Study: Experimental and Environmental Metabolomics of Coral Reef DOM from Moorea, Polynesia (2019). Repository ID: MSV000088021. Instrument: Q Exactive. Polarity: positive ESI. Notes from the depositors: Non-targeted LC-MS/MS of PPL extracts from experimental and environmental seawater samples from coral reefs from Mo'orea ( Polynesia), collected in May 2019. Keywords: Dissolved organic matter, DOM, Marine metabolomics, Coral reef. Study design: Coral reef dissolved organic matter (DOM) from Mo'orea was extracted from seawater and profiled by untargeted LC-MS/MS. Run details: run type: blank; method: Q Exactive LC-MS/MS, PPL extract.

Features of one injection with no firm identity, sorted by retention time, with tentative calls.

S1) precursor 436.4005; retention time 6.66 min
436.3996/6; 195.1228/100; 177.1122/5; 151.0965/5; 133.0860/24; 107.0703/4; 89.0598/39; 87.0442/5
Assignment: [M+NH4]+ of C24H50O5; a weak lead is 2-[2-[2-(2-hexadecoxyethoxy)ethoxy]ethoxy]ethanol, CCCCCCCCCCCCCCCCOCCOCCOCCOCCO or something close to it.
Ranked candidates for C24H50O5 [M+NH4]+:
  2-[2-[2-(2-hexadecoxyethoxy)ethoxy]ethoxy]ethanol, CCCCCCCCCCCCCCCCOCCOCCOCCOCCO, p=0.52
  other, p=0.48
Fragment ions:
  87.0442 = C4H7O2+
  151.0965 = C6H15O4+
  195.1228 = C8H19O5+
  436.3996 = C24H54NO5+ (precursor)

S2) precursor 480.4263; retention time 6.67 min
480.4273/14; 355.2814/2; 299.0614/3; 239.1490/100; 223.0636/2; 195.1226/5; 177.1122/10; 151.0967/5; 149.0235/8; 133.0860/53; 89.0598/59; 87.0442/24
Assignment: [M+NH4]+ of C26H54O6; a weak lead is 2-[2-[2-[2-(2-hexadecoxyethoxy)ethoxy]ethoxy]ethoxy]ethanol, CCCCCCCCCCCCCCCCOCCOCCOCCOCCOCCO or something close to it.
Ranked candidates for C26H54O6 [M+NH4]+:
  2-[2-[2-[2-(2-hexadecoxyethoxy)ethoxy]ethoxy]ethoxy]ethanol, CCCCCCCCCCCCCCCCOCCOCCOCCOCCOCCO, p=0.55
  CCCCCCCCCCCCCCC(C)OCCOCCOCCOCCOCCO (in silico), p=0.04
  other, p=0.41
Fragment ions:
  87.0442 = C4H7O2+
  151.0967 = C6H15O4+
  195.1226 = C8H19O5+
  239.1490 = C10H23O6+
  480.4273 = C26H58NO6+ (precursor)

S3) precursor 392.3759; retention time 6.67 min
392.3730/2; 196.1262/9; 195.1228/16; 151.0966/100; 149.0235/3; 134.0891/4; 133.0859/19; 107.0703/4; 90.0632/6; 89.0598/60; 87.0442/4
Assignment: Small ions: 89.0598 C4H9O2+. Possible markers: 89.0598 (polyethylene glycol unit). Formula: undetermined. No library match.

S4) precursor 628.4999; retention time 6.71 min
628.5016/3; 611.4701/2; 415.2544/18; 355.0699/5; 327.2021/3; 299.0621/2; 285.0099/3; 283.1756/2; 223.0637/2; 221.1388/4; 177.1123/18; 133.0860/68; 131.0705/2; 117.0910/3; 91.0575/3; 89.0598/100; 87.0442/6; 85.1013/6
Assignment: C32H70NO10+; most likely C32H66O10 as [M+NH4]+. No structure assigned.
Ranked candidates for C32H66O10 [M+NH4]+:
  CCCCCCCCCCCCCCOCCOCCOCCOCCOCCOCCOCCOCCOCCO, p=0.30
  other, p=0.70
Fragment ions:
  85.1013 = C6H13+
  87.0442 = C4H7O2+
  89.0598 = C4H9O2+
  177.1123 = C8H17O4+
  415.2544 = C18H39O10+
  628.5016 = C32H70NO10+ (precursor)

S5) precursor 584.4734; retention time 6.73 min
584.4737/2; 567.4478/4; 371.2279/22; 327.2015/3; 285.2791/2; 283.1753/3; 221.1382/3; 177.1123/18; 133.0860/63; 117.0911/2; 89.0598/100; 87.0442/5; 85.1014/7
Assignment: [M+NH4]+ of C30H62O9; a weak lead is CCCCCCCCCCCCCCOCCOCCOCCOCCOCCOCCOCCOCCO or something close to it.
Ranked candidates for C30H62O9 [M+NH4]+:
  CCCCCCCCCCCCCCOCCOCCOCCOCCOCCOCCOCCOCCO, p=0.59
  other, p=0.41
Fragment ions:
  85.1014 = C6H13+
  87.0442 = C4H7O2+
  89.0598 = C4H9O2+
  177.1123 = C8H17O4+
  371.2279 = C16H35O9+
  584.4737 = C30H66NO9+ (precursor)

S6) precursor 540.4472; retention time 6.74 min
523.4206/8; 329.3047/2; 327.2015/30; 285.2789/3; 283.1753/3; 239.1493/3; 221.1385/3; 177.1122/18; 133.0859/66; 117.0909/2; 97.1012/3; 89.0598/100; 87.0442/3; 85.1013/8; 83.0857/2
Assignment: [M+NH4]+ of C28H58O8; a weak lead is CCCCCCCCCCCCCCOCCOCCOCCOCCOCCOCCOCCO or something close to it. Class: Organooxygen compounds.
Ranked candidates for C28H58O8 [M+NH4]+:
  CCCCCCCCCCCCCCOCCOCCOCCOCCOCCOCCOCCO, p=0.60
  other, p=0.40
Fragment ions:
  85.1013 = C6H13+
  327.2015 = C14H31O8+
  523.4206 = C28H59O8+ loss of NH3

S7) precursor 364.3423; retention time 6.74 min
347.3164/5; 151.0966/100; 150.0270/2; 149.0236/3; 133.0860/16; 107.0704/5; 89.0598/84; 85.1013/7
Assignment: [M+NH4]+ of C20H42O4; a weak lead is 2-[2-(2-tetradecoxyethoxy)ethoxy]ethanol, CCCCCCCCCCCCCCOCCOCCOCCO or something close to it.
Ranked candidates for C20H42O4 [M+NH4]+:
  2-[2-(2-tetradecoxyethoxy)ethoxy]ethanol, CCCCCCCCCCCCCCOCCOCCOCCO, p=0.61
  other, p=0.39
Fragment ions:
  85.1013 = C6H13+
  107.0704 = C4H11O3+
  151.0966 = C6H15O4+
  347.3164 = C20H43O4+ loss of NH3

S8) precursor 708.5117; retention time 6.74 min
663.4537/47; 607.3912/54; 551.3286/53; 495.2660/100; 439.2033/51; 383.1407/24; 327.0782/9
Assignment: Precursor loses C2H7N to 663.4537. Tentative formulas, best first: C44H71NO4P+ (score 0.14, explains 100%). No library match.

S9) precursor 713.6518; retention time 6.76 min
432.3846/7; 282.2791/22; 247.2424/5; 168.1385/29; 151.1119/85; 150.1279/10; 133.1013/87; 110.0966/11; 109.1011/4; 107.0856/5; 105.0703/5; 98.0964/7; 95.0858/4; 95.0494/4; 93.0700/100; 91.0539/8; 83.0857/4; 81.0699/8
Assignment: Small ions: 168.1385 C10H18NO+, 151.1119 C10H15O+, 150.1279 C10H16N+, 110.0966 C7H12N+, 107.0856 C8H11+, 98.0964 C6H12N+, 93.0700 C7H9+, 91.0539 C7H7+, 81.0699 C6H9+. Formula: undetermined. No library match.

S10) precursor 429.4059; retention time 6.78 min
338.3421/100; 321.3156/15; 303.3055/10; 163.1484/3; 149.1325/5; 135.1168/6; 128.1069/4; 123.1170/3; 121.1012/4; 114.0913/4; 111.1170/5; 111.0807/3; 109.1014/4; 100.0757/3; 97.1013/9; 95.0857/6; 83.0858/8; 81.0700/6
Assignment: Ion formula probably C25H53N2O3+.
Fragment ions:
  81.0700 = C6H9+
  83.0858 = C6H11+
  95.0857 = C7H11+
  97.1013 = C7H13+
  109.1014 = C8H13+
  111.1170 = C8H15+
  121.1012 = C9H13+
  135.1168 = C10H15+
  149.1325 = C11H17+
  303.3055 = C22H39+
  321.3156 = C22H41O+
  338.3421 = C22H44NO+ loss of C3H9NO2

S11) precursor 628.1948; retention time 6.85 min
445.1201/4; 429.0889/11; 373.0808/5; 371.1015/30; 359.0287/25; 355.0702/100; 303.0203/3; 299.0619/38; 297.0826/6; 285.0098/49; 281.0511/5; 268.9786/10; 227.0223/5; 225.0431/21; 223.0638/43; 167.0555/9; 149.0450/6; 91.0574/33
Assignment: Reads as siloxane background ion.

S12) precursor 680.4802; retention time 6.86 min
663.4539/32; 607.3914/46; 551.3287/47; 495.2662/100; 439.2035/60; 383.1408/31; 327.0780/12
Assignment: [M+NH4]+ of C42H63O4P, probably Tris(2,4-di-tert-butylphenyl)phosphate, CC(C)(C)c1ccc(OP(=O)(Oc2ccc(C(C)(C)C)cc2C(C)(C)C)Oc2ccc(C(C)(C)C)cc2C(C)(C)C)c(C(C)(C)C)c1.
Ranked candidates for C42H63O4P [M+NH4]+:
  Tris(2,4-di-tert-butylphenyl)phosphate, CC(C)(C)c1ccc(OP(=O)(Oc2ccc(C(C)(C)C)cc2C(C)(C)C)Oc2ccc(C(C)(C)C)cc2C(C)(C)C)c(C(C)(C)C)c1, p=0.84
  other, p=0.16
Fragment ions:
  327.0780 = C18H16O4P+
  383.1408 = C22H24O4P+
  439.2035 = C26H32O4P+
  495.2662 = C30H40O4P+
  551.3287 = C34H48O4P+
  607.3914 = C38H56O4P+ loss of C4H11N
  663.4539 = C42H64O4P+ loss of NH3

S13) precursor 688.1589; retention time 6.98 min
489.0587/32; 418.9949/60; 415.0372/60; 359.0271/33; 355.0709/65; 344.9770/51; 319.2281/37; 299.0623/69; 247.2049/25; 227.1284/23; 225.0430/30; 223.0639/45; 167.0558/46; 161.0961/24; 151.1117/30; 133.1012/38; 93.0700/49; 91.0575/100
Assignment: Reads as siloxane background ion.

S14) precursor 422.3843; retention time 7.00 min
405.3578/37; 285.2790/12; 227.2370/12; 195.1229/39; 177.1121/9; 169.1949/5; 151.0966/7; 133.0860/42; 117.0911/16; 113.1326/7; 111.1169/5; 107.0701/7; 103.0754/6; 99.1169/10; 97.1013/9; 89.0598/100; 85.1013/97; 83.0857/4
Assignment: [M+NH4]+ of C23H48O5; a weak lead is 2-[2-[2-(2-pentadecoxyethoxy)ethoxy]ethoxy]ethanol, CCCCCCCCCCCCCCCOCCOCCOCCOCCO or something close to it. Class: Organooxygen compounds.
Ranked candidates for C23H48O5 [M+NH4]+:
  2-[2-[2-(2-pentadecoxyethoxy)ethoxy]ethoxy]ethanol, CCCCCCCCCCCCCCCOCCOCCOCCOCCO, p=0.38
  1-[2-[2-[2-(2-ethoxyethoxy)ethoxy]ethoxy]ethoxy]tridecane, CCCCCCCCCCCCCOCCOCCOCCOCCOCC, p=0.04
  CC(C)CCCC(C)CCCC(C)CCOCCOCCOCCOCCO, p=0.03
  other, p=0.55
Fragment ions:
  83.0857 = C6H11+
  85.1013 = C6H13+
  97.1013 = C7H13+
  99.1169 = C7H15+
  103.0754 = C5H11O2+
  107.0701 = C4H11O3+
  111.1169 = C8H15+
  113.1326 = C8H17+
  117.0911 = C6H13O2+
  151.0966 = C6H15O4+
  169.1949 = C12H25+
  195.1229 = C8H19O5+
  227.2370 = C15H31O+
  405.3578 = C23H49O5+ loss of NH3

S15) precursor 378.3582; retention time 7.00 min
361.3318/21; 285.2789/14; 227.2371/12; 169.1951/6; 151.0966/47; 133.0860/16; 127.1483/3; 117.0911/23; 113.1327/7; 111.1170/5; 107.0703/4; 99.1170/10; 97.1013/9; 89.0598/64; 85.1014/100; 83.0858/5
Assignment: [M+NH4]+ of C21H44O4; a weak lead is 1-[1-(1-dodecoxypropan-2-yloxy)propan-2-yloxy]propan-2-ol, CCCCCCCCCCCCOCC(C)OCC(C)OCC(C)O or something close to it. Class: Organooxygen compounds.
Ranked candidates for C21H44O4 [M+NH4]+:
  1-[1-(1-dodecoxypropan-2-yloxy)propan-2-yloxy]propan-2-ol, CCCCCCCCCCCCOCC(C)OCC(C)OCC(C)O, p=0.57
  2-[2-(2-pentadecoxyethoxy)ethoxy]ethanol, CCCCCCCCCCCCCCCOCCOCCOCCO, p=0.05
  2-[2-(2-dodecoxypropoxy)propoxy]propan-1-ol, CCCCCCCCCCCCOC(C)COC(C)COC(C)CO, p=0.03
  other, p=0.35
Fragment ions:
  83.0858 = C6H11+
  85.1014 = C6H13+
  97.1013 = C7H13+
  99.1170 = C7H15+
  111.1170 = C8H15+
  113.1327 = C8H17+
  117.0911 = C6H13O2+
  151.0966 = C6H15O4+
  169.1951 = C12H25+
  285.2789 = C18H37O2+ loss of C3H11NO2
  361.3318 = C21H45O4+ loss of NH3

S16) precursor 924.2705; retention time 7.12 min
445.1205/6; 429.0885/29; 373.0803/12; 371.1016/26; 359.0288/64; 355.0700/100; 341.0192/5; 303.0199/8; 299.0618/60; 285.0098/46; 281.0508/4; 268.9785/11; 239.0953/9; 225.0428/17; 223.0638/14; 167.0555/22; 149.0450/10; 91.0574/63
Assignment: Reads as siloxane background ion.

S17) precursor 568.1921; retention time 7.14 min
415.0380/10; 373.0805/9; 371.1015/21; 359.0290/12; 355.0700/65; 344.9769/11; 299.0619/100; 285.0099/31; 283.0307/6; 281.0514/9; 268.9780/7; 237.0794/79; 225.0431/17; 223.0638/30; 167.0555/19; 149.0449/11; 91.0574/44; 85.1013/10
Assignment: Reads as siloxane background ion.

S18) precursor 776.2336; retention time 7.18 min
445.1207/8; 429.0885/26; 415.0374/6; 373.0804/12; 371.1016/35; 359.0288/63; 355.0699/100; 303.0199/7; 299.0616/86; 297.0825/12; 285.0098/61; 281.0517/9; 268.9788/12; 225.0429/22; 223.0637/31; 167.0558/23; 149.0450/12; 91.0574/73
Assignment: Reads as siloxane background ion.

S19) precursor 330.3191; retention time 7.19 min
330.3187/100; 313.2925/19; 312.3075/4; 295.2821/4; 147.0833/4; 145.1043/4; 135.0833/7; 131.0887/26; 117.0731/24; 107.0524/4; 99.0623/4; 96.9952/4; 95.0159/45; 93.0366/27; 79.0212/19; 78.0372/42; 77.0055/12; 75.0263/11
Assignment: Precursor loses NH3 to 313.2925. Formula: undetermined. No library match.

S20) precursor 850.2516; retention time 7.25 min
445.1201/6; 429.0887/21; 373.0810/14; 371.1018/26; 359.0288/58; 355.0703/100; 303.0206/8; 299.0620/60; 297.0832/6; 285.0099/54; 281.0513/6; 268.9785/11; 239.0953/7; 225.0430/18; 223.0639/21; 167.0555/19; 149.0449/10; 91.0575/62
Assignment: Reads as siloxane background ion.

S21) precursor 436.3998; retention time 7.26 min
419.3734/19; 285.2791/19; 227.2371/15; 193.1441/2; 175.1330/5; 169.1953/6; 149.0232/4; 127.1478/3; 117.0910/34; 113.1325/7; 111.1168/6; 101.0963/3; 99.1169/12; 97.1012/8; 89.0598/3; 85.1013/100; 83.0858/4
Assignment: [M+NH4]+ of C24H50O5; a weak lead is 2-[2-[2-(2-hexadecoxyethoxy)ethoxy]ethoxy]ethanol, CCCCCCCCCCCCCCCCOCCOCCOCCOCCO or something close to it.
Ranked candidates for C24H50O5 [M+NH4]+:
  2-[2-[2-(2-hexadecoxyethoxy)ethoxy]ethoxy]ethanol, CCCCCCCCCCCCCCCCOCCOCCOCCOCCO, p=0.43
  CCCCCCCCCCCCOCC(C)OCC(C)OCC(C)OCC(C)O, p=0.08
  CCCCCCCCCCCCCCCOCC(C)OCCOCCOCCO (in silico), p=0.03
  other, p=0.46
Fragment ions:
  85.1013 = C6H13+
  97.1012 = C7H13+
  99.1169 = C7H15+
  111.1168 = C8H15+
  113.1325 = C8H17+
  117.0910 = C6H13O2+
  169.1953 = C12H25+
  175.1330 = C9H19O3+
  227.2371 = C15H31O+
  419.3734 = C24H51O5+ loss of NH3

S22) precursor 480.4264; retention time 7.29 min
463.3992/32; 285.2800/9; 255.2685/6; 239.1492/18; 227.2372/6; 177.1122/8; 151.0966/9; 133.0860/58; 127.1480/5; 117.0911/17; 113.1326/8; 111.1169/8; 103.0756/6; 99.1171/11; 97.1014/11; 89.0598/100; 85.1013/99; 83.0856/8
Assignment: Ion formula probably C26H58NO6+. This scan alone may not settle the call.
Ranked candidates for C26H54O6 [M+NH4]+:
  CCCCCCCCCCCCOCC(C)OCC(C)OCC(C)OCC(C)OCCO (in silico), p=0.10
  other, p=0.90
Fragment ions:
  83.0856 = C6H11+
  85.1013 = C6H13+
  97.1014 = C7H13+
  99.1171 = C7H15+
  103.0756 = C5H11O2+
  111.1169 = C8H15+
  113.1326 = C8H17+
  117.0911 = C6H13O2+
  127.1480 = C9H19+
  151.0966 = C6H15O4+
  227.2372 = C15H31O+
  239.1492 = C10H23O6+
  255.2685 = C17H35O+
  463.3992 = C26H55O6+ loss of NH3

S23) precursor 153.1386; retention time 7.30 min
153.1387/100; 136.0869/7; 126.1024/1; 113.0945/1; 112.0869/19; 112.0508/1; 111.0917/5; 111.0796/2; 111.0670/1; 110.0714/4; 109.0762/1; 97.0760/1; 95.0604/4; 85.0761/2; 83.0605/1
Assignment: Ion formula probably C9H17N2+. This spectrum alone may not be enough to confirm it.

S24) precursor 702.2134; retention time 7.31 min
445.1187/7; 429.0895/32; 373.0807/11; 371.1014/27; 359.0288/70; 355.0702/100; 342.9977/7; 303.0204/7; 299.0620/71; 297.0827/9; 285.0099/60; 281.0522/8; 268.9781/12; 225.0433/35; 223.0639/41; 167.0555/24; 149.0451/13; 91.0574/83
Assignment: Reads as siloxane background ion.

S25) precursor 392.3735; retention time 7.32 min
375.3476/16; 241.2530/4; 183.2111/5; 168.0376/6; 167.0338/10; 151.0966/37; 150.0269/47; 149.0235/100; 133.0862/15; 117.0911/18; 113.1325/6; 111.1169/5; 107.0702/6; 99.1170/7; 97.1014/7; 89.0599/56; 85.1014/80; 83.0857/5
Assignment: C22H50NO4+; most likely C22H46O4 as [M+NH4]+. No structure assigned.
Ranked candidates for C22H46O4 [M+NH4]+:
  CCCCCCCCCCCCCOCC(C)OCC(C)OCC(C)O (in silico), p=0.14
  2-[2-[2-(11-methyldodecoxy)propoxy]propoxy]propan-1-ol, CC(C)CCCCCCCCCCOC(C)COC(C)COC(C)CO, p=0.04
  other, p=0.82
Fragment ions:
  83.0857 = C6H11+
  85.1014 = C6H13+
  97.1014 = C7H13+
  99.1170 = C7H15+
  107.0702 = C4H11O3+
  111.1169 = C8H15+
  113.1325 = C8H17+
  117.0911 = C6H13O2+
  151.0966 = C6H15O4+
  183.2111 = C13H27+
  375.3476 = C22H47O4+ loss of NH3
